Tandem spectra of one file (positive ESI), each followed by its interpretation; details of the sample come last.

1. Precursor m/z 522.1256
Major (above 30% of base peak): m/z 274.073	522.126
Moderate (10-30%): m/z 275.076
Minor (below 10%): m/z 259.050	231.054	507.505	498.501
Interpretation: Ranked ion formulas (unconfirmed): C15H30N3O13P2+ (score 0.19, explains 66%). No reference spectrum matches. Retention 3.7 min.

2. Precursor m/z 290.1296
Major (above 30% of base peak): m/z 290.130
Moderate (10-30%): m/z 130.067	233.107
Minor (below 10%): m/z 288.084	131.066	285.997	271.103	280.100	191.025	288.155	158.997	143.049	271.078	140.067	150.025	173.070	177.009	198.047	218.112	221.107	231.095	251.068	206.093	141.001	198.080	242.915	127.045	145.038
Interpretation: Best ion formula, uncertain: C18H16N3O+. This scan alone may not settle the call. Retention 3.8 min.

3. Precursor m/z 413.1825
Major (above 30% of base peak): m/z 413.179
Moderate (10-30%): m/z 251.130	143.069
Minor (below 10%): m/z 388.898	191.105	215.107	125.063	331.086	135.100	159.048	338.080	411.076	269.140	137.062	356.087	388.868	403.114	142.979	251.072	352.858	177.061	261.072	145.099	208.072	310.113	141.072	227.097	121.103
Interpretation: Best ion formula, uncertain: C20H29O9+. This scan alone may not settle the call. Retention 3.8 min.

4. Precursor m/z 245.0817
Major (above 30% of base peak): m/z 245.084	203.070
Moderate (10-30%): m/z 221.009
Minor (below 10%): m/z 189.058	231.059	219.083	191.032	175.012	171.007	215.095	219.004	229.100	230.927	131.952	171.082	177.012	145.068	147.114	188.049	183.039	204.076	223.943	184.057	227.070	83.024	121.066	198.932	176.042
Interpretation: Losses from the precursor: H2O to 227.070, C2H2O to 203.070, C2H2O3 to 171.082. Low-mass fragments fit 121.066 C8H9O+, 83.024 C3H3N2O+. No formula scored well. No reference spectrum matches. Retention 3.8 min.

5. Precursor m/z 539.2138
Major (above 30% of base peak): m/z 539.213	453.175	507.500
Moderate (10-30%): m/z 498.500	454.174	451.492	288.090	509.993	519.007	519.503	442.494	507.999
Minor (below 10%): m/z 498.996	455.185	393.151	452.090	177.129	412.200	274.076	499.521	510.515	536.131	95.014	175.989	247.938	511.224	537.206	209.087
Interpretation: Best ion formula, uncertain: C24H36NaO12+. This ion alone may not settle the call. Retention 3.8 min.

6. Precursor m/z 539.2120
Major (above 30% of base peak): m/z 453.176	539.207 [C24H36NaO12+ precursor]	507.498
Moderate (10-30%): m/z 498.494	288.090	454.173
Minor (below 10%): m/z 127.037 [C4H8NaO3+]	257.190 [C18H25O+]	321.928	330.981	333.139 [C11H25O11+]	404.494	469.859	395.989	247.940	519.013	213.166	355.859	508.480	537.184	241.086 [C15H13O3+]	498.715	273.250	289.128 [C13H21O7+]	489.991	499.521	453.953	215.181
Interpretation: Best ion formula, uncertain: C24H36NaO12+. This ion alone may not settle the call. Retention 3.8 min.

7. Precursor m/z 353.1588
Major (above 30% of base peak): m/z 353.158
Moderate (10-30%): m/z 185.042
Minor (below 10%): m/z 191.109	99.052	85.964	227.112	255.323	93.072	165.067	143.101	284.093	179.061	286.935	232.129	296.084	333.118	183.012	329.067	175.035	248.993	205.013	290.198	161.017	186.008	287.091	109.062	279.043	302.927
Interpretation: Best ion formula, uncertain: C16H26NaO7+. This ion alone may not settle the call. Retention 3.9 min.

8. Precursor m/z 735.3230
Major (above 30% of base peak): m/z 735.322 [C37H44N8NaO7+ precursor]
Moderate (10-30%): m/z 376.150
Minor (below 10%): m/z 707.329 [C36H44N8NaO6+ loss of CO]	376.651	732.822	732.315	383.680	708.331	375.178	377.149	714.338	636.294	715.336	384.178	480.208	514.197	481.213	560.249	651.334	271.252	378.135	697.334	733.334	580.274	504.239	130.065 [C9H8N+]	391.172	733.294
Interpretation: [M+Na]+ of C37H44N8O7; a weak lead is Citrusin II, CC1NC(=O)C2CCCN2C(=O)CNC(=O)CNC(=O)C(Cc2c[nH]c3ccccc23)NC(=O)C(Cc2ccccc2)NC(=O)C2CCCN2C1=O or something close to it. Retention 3.9 min.

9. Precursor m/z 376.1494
Major (above 30% of base peak): m/z 376.149 [C18H22N3O6+ precursor]
Moderate (10-30%): m/z 130.066 [C9H8N+]
Minor (below 10%): m/z 170.061 [C11H8NO+]	339.144	362.152	283.076	266.078 [C11H12N3O5+ loss of C7H10O]	231.077 [C12H11N2O3+ loss of C6H11NO3]	131.069	356.093	249.096	312.113	268.099 [C16H14NO3+ loss of C2H8N2O3]	223.077 [C15H11O2+ loss of C3H11N3O4]	209.025	247.076 [C17H11O2+ loss of CH11N3O4]	241.091	261.100 [C17H13N2O+ loss of CH9NO5]	292.126	334.082	301.108 [C17H17O5+ loss of CH5N3O]	354.893	348.137	171.054	248.944	322.113	356.142	330.121
Interpretation: Likely formula C18H21N3O6 ([M+H]+, ion C18H22N3O6+). This scan alone may not settle the call. Retention 3.9 min.
Structure candidates for C18H21N3O6 [M+H]+, most likely first: CC(NC(=O)CCC(NC(=O)Cc1c[nH]c2ccccc12)C(=O)O)C(=O)O (in silico): 0.08; CCOC(=O)C(NC(=O)C(Cc1c[nH]c2ccccc12)=NO)C(=O)OCC: 0.03; none of these: 0.89

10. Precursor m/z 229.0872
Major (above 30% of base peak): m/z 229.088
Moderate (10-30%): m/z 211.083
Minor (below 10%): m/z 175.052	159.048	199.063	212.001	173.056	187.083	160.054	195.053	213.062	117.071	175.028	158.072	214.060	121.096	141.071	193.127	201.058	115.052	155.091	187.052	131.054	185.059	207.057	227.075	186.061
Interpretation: The ion is C14H13O3+. This scan alone may not settle the call. Retention 3.9 min.

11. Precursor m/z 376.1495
Major (above 30% of base peak): m/z 376.149 [C18H22N3O6+ precursor]
Moderate (10-30%): m/z 130.066 [C9H8N+]
Minor (below 10%): m/z 170.062	312.121	266.081 [C16H12NO3+ loss of C2H10N2O3]	353.146	199.045	361.114	365.120	211.062	217.042	131.066	224.079	284.113 [C13H18NO6+ loss of C5H4N2]	299.102 [C16H15N2O4+ loss of C2H7NO2]	240.087 [C11H14NO5+ loss of C7H8N2O]	200.071 [C12H10NO2+ loss of C6H12N2O4]	286.079	162.067 [C8H8N3O+]	228.057	260.091 [C14H14NO4+ loss of C4H8N2O2]	345.184	326.135 [C14H20N3O6+ loss of C4H2]	357.135	159.098	138.033	367.146	305.096
Interpretation: Likely formula C18H21N3O6 ([M+H]+, ion C18H22N3O6+). This scan alone may not settle the call. Retention 4.0 min.
Structure candidates for C18H21N3O6 [M+H]+, most likely first: CC(NC(=O)CCC(NC(=O)Cc1c[nH]c2ccccc12)C(=O)O)C(=O)O (in silico): 0.08; CCOC(=O)C(NC(=O)C(Cc1c[nH]c2ccccc12)=NO)C(=O)OCC: 0.03; none of these: 0.89

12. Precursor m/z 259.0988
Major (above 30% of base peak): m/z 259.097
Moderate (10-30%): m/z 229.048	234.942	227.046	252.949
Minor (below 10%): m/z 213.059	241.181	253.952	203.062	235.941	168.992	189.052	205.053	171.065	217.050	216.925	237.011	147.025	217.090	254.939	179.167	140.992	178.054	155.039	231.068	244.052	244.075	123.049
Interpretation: The ion is C15H15O4+. This scan alone may not settle the call. Retention 4.0 min.

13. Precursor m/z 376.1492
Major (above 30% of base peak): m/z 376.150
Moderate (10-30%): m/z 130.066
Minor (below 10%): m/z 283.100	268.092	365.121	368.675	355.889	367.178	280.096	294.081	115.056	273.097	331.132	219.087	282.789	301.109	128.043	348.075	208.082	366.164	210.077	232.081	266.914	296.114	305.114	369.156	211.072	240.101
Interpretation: Best ion formula, uncertain: C18H22N3O6+. This scan alone may not settle the call. Retention 4.0 min.

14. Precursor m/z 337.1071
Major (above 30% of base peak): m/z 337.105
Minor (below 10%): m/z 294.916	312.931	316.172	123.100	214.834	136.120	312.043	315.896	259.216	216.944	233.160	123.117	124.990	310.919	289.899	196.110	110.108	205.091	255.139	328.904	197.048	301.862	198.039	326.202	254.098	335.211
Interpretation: Best ion formula, uncertain: C20H17O5+. This ion alone may not settle the call. Retention 4.0 min.

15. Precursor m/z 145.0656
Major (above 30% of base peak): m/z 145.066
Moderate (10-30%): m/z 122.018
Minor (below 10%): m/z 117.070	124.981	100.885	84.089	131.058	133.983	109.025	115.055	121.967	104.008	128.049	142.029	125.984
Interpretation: The ion is C10H9O+. This scan alone may not settle the call. Retention 4.1 min.

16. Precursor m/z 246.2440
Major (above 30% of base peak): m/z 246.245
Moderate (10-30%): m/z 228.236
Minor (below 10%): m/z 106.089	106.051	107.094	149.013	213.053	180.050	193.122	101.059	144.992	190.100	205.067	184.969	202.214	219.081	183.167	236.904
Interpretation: Best ion formula, uncertain: C14H32NO2+. This scan alone may not settle the call. Retention 4.2 min.

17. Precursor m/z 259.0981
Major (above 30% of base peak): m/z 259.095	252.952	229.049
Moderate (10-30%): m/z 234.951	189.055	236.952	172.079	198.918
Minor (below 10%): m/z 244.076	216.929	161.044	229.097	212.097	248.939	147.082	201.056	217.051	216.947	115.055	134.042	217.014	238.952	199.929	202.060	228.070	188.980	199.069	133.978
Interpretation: The ion is C15H15O4+. This scan alone may not settle the call. Retention 4.2 min.

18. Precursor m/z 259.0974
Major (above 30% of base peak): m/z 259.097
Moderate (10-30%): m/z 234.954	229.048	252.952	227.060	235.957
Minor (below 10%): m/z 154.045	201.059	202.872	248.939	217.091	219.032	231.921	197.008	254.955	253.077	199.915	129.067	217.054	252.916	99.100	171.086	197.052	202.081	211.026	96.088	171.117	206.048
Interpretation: The ion is C15H15O4+. This scan alone may not settle the call. Retention 4.2 min.

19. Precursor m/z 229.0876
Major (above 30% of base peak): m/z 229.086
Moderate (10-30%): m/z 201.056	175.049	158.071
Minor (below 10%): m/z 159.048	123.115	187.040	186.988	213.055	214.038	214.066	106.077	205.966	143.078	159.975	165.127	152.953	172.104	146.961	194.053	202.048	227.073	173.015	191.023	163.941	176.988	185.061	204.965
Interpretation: Best ion formula, uncertain: C14H13O3+. This scan alone may not settle the call. Retention 4.2 min.

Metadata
Sample origin: Citrus sinensis
Mass spectrometer: maXis 4G
Study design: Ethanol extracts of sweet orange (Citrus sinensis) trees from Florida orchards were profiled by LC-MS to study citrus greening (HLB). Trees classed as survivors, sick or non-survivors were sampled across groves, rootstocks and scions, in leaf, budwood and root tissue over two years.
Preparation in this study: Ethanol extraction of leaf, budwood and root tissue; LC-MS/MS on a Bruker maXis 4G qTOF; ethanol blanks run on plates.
Health: Survivor
Extract: ethanol
Genotype: rootstock Swingle
Disease rating: 1
Setting: orchard grove
Material: Leaf
Strain: Hamlin scion
Project: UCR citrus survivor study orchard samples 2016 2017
